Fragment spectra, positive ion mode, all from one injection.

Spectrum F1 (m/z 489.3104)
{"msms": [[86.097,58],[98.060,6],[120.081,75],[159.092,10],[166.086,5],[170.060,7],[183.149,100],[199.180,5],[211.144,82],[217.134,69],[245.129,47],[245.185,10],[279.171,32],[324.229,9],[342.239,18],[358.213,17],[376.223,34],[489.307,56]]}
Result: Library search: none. Formula candidates: C31H41N2O3+, score 0.20. Small ions: 159.092 C10H11N2+, 120.081 C8H10N+, 98.060 C5H8NO+, 86.097 C5H12N+. Commonly read as 120.081 (phenylalanine immonium), 86.097 (leucine or isoleucine immonium), though other structures fit. RT = 5.3 min

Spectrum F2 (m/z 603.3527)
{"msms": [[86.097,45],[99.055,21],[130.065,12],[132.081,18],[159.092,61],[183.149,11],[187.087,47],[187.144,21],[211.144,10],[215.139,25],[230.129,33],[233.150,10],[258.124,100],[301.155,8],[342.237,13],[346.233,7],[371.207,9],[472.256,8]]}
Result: Ion C30H47N6O7+, likely [M+H]+ of C30H46N6O7; structure open. RT = 5.4 min.
Annotated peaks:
  472.256 = C24H34N5O5+ (C6H13NO2 lost)
  342.237 = C15H30N6O3+•
  301.155 = C17H21N2O3+
  258.124 = C14H16N3O2+
  230.129 = C13H16N3O+
  215.139 = C10H19N2O3+
  211.144 = C11H19N2O2+
  187.144 = C9H19N2O2+
  187.087 = C11H11N2O+
  183.149 = C10H19N2O+
  159.092 = C10H11N2+
  132.081 = C9H10N+
  130.065 = C9H8N+
  99.055 = C4H7N2O+
  86.097 = C5H12N+

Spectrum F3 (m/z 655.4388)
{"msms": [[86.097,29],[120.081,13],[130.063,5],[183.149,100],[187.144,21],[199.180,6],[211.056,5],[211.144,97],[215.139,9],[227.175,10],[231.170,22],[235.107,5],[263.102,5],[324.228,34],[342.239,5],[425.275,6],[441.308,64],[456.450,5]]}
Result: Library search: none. Formula: undetermined. Small ions: 120.081 C8H10N+, 86.097 C5H12N+. Commonly read as 86.097 (leucine or isoleucine immonium), though other structures fit. RT = 5.4 min

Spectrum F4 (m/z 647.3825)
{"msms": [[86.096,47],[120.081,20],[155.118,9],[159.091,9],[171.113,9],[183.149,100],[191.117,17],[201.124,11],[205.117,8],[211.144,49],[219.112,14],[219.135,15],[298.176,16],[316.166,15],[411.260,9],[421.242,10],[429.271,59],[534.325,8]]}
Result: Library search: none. Formula: undetermined. Small ions: 171.113 C8H15N2O2+, 159.091 C10H11N2+, 155.118 C8H15N2O+, 120.081 C8H10N+, 86.096 C5H12N+. Commonly read as 120.081 (phenylalanine immonium), 86.096 (leucine or isoleucine immonium), though other structures fit. RT = 5.4 min

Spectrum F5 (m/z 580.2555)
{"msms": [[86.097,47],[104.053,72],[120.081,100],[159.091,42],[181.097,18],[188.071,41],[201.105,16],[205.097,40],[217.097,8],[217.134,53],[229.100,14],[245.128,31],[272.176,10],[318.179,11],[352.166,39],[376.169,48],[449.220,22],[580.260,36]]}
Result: Tentative composition C33H34N5O5+. RT = 5.4 min.
Annotated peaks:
  580.260 = C33H34N5O5+ (precursor)
  376.169 = C27H22NO+
  352.166 = C20H22N3O3+
  272.176 = C16H22N3O+
  245.128 = C14H17N2O2+
  229.100 = C18H13+
  217.134 = C13H17N2O+
  217.097 = C12H13N2O2+
  205.097 = C11H13N2O2+
  188.071 = C11H10NO2+
  181.097 = C9H13N2O2+
  159.091 = C10H11N2+
  120.081 = C8H10N+
  86.097 = C5H12N+

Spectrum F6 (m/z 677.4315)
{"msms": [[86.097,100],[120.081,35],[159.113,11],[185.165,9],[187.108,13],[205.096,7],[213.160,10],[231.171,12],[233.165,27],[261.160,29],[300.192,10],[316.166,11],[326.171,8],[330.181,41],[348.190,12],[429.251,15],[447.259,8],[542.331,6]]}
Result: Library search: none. Formula: undetermined. Small ions: 159.113 C7H15N2O2+, 120.081 C8H10N+, 86.097 C5H12N+. Commonly read as 120.081 (phenylalanine immonium), 86.097 (leucine or isoleucine immonium), though other structures fit. RT = 5.4 min

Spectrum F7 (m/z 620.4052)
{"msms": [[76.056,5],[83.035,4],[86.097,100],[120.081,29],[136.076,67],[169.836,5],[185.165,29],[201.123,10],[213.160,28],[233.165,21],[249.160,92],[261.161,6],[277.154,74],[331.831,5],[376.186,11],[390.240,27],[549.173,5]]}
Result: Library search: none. Formula candidates: C37H54N3O5+, score 0.08. Small ions: 136.076 C8H10NO+, 120.081 C8H10N+, 86.097 C5H12N+. Commonly read as 136.076 (tyrosine immonium), 120.081 (phenylalanine immonium), 86.097 (leucine or isoleucine immonium), though other structures fit. RT = 5.4 min

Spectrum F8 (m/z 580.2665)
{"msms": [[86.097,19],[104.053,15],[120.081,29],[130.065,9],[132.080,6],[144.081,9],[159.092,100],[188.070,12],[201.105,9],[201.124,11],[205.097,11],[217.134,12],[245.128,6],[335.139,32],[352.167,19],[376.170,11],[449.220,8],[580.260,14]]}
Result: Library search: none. Formula candidates: C32H42N3O3S2+, score 0.23. Small ions: 159.092 C10H11N2+, 144.081 C10H10N+, 132.080 C9H10N+, 130.065 C9H8N+, 120.081 C8H10N+, 86.097 C5H12N+. Commonly read as 159.092 (tryptophan immonium), 120.081 (phenylalanine immonium), 86.097 (leucine or isoleucine immonium), though other structures fit. RT = 5.5 min

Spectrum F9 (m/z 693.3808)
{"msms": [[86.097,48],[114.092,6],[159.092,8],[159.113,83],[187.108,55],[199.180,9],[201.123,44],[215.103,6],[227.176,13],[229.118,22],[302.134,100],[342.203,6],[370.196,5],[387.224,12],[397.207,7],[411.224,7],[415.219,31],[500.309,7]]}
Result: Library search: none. Formula: undetermined. Small ions: 159.113 C7H15N2O2+, 114.092 C6H12NO+, 86.097 C5H12N+. Commonly read as 86.097 (leucine or isoleucine immonium), though other structures fit. RT = 5.5 min

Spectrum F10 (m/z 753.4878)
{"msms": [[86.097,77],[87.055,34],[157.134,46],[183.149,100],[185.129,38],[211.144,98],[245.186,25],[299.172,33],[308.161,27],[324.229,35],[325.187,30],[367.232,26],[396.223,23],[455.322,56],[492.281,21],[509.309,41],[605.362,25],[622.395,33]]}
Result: Tentative composition C36H65N8O9+. RT = 5.5 min.
Annotated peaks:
  605.362 = C25H49N8O9+ (C11H16 lost)
  509.309 = C24H41N6O6+
  492.281 = C24H38N5O6+
  367.232 = C17H35O8+
  325.187 = C15H25N4O4+
  324.229 = C17H30N3O3+
  299.172 = C13H23N4O4+
  245.186 = C12H25N2O3+
  211.144 = C11H19N2O2+
  185.129 = C9H17N2O2+
  183.149 = C10H19N2O+
  157.134 = C8H17N2O+
  87.055 = C3H7N2O+
  86.097 = C5H12N+

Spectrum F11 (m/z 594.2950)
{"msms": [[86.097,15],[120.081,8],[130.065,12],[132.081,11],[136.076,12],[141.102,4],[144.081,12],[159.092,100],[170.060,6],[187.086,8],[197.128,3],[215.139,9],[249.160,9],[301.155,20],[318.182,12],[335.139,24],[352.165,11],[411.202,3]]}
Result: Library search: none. Formula: undetermined. Small ions: 159.092 C10H11N2+, 144.081 C10H10N+, 136.076 C8H10NO+, 132.081 C9H10N+, 130.065 C9H8N+, 120.081 C8H10N+, 86.097 C5H12N+. Commonly read as 159.092 (tryptophan immonium), 86.097 (leucine or isoleucine immonium), though other structures fit. RT = 5.6 min

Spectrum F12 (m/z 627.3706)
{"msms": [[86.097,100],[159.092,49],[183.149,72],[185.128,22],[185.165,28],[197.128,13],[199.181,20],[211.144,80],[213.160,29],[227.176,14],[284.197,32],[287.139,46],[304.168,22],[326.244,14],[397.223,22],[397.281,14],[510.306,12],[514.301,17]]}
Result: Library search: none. Formula candidates: C29H51N6O9+, score 0.24. Small ions: 159.092 C10H11N2+, 86.097 C5H12N+. Commonly read as 159.092 (tryptophan immonium), 86.097 (leucine or isoleucine immonium), though other structures fit. RT = 5.6 min

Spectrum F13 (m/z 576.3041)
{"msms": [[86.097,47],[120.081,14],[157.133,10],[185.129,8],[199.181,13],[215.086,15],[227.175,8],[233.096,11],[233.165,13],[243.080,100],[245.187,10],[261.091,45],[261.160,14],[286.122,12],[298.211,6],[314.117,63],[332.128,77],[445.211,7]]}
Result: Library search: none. Formula: undetermined. Small ions: 157.133 C8H17N2O+, 120.081 C8H10N+, 86.097 C5H12N+. Commonly read as 86.097 (leucine or isoleucine immonium), though other structures fit. RT = 5.6 min

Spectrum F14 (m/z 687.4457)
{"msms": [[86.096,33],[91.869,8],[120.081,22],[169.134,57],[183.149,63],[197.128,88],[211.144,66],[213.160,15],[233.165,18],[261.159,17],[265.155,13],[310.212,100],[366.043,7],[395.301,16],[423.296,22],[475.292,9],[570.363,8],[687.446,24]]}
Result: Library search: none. Formula: undetermined. Small ions: 169.134 C9H17N2O+, 120.081 C8H10N+, 86.096 C5H12N+. Commonly read as 120.081 (phenylalanine immonium), 86.096 (leucine or isoleucine immonium), though other structures fit. RT = 5.7 min

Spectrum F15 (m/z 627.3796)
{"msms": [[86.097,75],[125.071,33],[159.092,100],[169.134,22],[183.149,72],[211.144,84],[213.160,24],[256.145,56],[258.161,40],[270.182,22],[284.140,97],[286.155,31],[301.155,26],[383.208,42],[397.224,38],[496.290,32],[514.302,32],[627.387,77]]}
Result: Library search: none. Formula: undetermined. Small ions: 169.134 C9H17N2O+, 159.092 C10H11N2+, 125.071 C6H9N2O+, 86.097 C5H12N+. Commonly read as 159.092 (tryptophan immonium), 86.097 (leucine or isoleucine immonium), though other structures fit. RT = 5.7 min

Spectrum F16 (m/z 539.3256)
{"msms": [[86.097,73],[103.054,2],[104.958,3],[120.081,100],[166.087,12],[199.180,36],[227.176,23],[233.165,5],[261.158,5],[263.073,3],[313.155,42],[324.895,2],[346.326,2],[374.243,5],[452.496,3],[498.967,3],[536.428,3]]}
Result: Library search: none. Formula: undetermined. Small ions: 166.087 C9H12NO2+, 120.081 C8H10N+, 86.097 C5H12N+. Commonly read as 120.081 (phenylalanine immonium), 86.097 (leucine or isoleucine immonium), though other structures fit. RT = 5.7 min

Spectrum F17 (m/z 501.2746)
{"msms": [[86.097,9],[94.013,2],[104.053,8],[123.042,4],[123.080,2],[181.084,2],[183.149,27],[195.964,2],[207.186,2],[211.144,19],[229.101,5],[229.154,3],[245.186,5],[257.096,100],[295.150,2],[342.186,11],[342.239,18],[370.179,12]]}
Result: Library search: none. Formula candidates: C23H41N4O6S+, score 0.12. Small ions: 86.097 C5H12N+. RT = 5.7 min

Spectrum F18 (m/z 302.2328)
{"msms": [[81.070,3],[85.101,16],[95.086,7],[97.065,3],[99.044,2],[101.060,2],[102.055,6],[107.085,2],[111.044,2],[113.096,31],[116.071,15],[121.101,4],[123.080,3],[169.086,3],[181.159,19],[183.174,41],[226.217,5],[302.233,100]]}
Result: Ion C16H32NO4+, likely [M+H]+ of C16H31NO4; structure open. RT = 5.8 min.
Annotated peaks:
  302.233 = C16H32NO4+ (precursor)
  226.217 = C14H28NO+ (C2H4O3 lost)
  183.174 = C12H23O+ (C4H9NO3 lost)
  181.159 = C12H21O+ (C4H11NO3 lost)
  123.080 = C8H11O+ (C8H21NO3 lost)
  121.101 = C9H13+ (C7H19NO4 lost)
  116.071 = C5H10NO2+ (C11H22O2 lost)
  113.096 = C7H13O+ (C9H19NO3 lost)
  111.044 = C6H7O2+ (C10H25NO2 lost)
  107.085 = C8H11+ (C8H21NO4 lost)
  102.055 = C4H8NO2+
  101.060 = C5H9O2+
  99.044 = C5H7O2+
  97.065 = C6H9O+
  95.086 = C7H11+
  85.101 = C6H13+
  81.070 = C6H9+

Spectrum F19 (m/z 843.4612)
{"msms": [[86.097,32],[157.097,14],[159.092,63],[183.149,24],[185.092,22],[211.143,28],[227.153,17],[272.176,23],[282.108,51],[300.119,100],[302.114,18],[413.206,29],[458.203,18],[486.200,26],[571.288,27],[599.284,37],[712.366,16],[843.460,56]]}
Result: Ion C41H63N8O11+, likely [M+H]+ of C41H62N8O11; structure open. RT = 5.8 min.
Annotated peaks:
  843.460 = C41H63N8O11+ (precursor)
  712.366 = C35H50N7O9+ (C6H13NO2 lost)
  486.200 = C25H30N2O8+•
  302.114 = C15H16N3O4+
  300.119 = C12H18N3O6+
  282.108 = C12H16N3O5+
  272.176 = C16H22N3O+
  227.153 = C15H19N2+
  211.143 = C11H19N2O2+
  185.092 = C8H13N2O3+
  183.149 = C10H19N2O+
  159.092 = C10H11N2+
  157.097 = C7H13N2O2+
  86.097 = C5H12N+

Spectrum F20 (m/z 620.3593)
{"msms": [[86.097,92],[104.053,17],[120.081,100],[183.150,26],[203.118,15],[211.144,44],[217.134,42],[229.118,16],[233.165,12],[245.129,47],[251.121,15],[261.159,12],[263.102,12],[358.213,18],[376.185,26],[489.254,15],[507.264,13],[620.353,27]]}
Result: Tentative composition C30H50N7O5S+. RT = 5.8 min.
Annotated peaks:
  620.353 = C30H50N7O5S+ (precursor)
  507.264 = C25H39N4O5S+ (C5H11N3 lost)
  489.254 = C25H37N4O4S+ (C5H13N3O lost)
  376.185 = C17H24N6O4+•
  358.213 = C20H28N3O3+
  263.102 = C13H15N2O4+
  261.159 = C15H21N2O2+
  251.121 = C13H19N2OS+
  245.129 = C14H17N2O2+
  233.165 = C14H21N2O+
  229.118 = C10H17N2O4+
  217.134 = C13H17N2O+
  211.144 = C11H19N2O2+
  203.118 = C12H15N2O+
  183.150 = C10H19N2O+
  120.081 = C8H10N+
  104.053 = C4H10NS+
  86.097 = C5H12N+

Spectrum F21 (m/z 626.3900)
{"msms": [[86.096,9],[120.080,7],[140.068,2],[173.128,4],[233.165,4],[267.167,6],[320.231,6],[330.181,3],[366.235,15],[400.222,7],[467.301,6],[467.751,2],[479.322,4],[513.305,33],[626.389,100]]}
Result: Tentatively CC(C)CC(N)C(=O)NC(CC(C)C)C(=O)NC(C(=O)NC(CC(C)C)C(=O)NC(Cc1ccccc1)C(=O)O)C(C)C or a related isomer (C32H53N5O6, [M+Na]+). This ion alone may not settle the call. RT = 5.8 min.
Annotated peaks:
  626.389 = C32H53N5NaO6+ (precursor)
  513.305 = C26H42N4NaO5+ (C6H11NO lost)
  479.322 = C25H43N4O5+ (C7H10NNaO lost)
  400.222 = C20H31N3NaO4+
  330.181 = C18H24N3O3+
  320.231 = C16H31N3NaO2+
  233.165 = C14H21N2O+
  173.128 = C8H17N2O2+
  140.068 = C5H11NNaO2+
  120.080 = C8H10N+
  86.096 = C5H12N+

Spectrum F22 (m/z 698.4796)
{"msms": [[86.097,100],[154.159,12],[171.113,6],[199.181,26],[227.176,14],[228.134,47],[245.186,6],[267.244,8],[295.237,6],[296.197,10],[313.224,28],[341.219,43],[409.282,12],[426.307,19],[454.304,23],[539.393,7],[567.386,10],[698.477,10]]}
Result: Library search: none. Formula: undetermined. Small ions: 171.113 C8H15N2O2+, 154.159 C10H20N+, 86.097 C5H12N+. Commonly read as 86.097 (leucine or isoleucine immonium), though other structures fit. RT = 5.9 min

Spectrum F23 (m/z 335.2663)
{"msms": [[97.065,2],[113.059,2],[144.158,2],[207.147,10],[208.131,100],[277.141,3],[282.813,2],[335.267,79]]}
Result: Tentative composition C18H36N2NaO2+. This ion alone may not settle the call. RT = 6.0 min.
Annotated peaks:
  335.267 = C18H36N2NaO2+ (precursor)
  208.131 = C10H19NNaO2+ (C8H17N lost)
  207.147 = C10H20N2NaO+ (C8H16O lost)

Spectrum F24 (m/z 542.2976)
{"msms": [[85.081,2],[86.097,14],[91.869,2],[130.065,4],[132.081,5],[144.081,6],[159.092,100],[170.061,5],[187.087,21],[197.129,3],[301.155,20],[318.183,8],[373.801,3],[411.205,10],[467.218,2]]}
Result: Ion C28H40N5O6+, likely [M+H]+ of C28H39N5O6; structure open. RT = 6.1 min.
Annotated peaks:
  301.155 = C17H21N2O3+
  187.087 = C11H11N2O+
  170.061 = C11H8NO+
  159.092 = C10H11N2+
  144.081 = C10H10N+
  132.081 = C9H10N+
  130.065 = C9H8N+
  86.097 = C5H12N+

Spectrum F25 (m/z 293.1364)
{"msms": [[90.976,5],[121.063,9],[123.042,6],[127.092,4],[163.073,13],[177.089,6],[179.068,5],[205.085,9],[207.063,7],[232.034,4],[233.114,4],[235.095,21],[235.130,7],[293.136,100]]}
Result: Ion C14H22NaO5+, likely [M+Na]+ of C14H22O5; structure open. RT = 6.1 min.
Annotated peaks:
  293.136 = C14H22NaO5+ (precursor)
  235.130 = C12H20NaO3+ (C2H2O2 lost)
  233.114 = C12H18NaO3+ (C2H4O2 lost)
  207.063 = C9H12NaO4+ (C5H10O lost)
  179.068 = C8H12NaO3+ (C6H10O2 lost)
  177.089 = C9H14NaO2+ (C5H8O3 lost)
  163.073 = C8H12NaO2+ (C6H10O3 lost)
  123.042 = C5H8NaO2+ (C9H14O3 lost)
  121.063 = C6H10NaO+ (C8H12O4 lost)

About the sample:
Species: Escherichia coli
Instrument: Q Exactive
Preparation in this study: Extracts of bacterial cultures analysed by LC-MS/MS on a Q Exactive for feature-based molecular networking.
Strain: Nissle
Dataset: LC-MS viewer Example Data E. coli Nissel
Keywords: LC-MS viewer, Feature-based Molecular Networking, Metabolomics, Test Data, KO Mutant, E. coli Nissel
MassIVE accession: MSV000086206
